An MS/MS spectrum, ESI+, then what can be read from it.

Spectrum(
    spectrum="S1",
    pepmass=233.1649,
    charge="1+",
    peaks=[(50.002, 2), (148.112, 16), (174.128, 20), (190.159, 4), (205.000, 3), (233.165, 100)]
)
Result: Mass differences fit HNCO to 190.159. Peaks explained: 190.159 C13H20N+, 174.128 C12H16N+, 148.112 C10H14N+, 50.002 C3N+. C14H21N2O+; most likely C14H20N2O as [M+H]+. No structure assigned. Estimated probability 0.88. Retention time: 335 s.

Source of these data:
Organism or sample type: Rattus
Instrument: Q Exactive
Study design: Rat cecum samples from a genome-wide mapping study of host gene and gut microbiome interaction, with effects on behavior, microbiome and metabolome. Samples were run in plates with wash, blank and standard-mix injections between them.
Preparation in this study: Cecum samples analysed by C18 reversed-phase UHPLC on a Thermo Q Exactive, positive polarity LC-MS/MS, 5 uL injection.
Material: cecum
Method: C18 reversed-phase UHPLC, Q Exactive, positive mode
Project: SEED - Rat Cecum
Keywords: SEED, CMI, rat, cecum
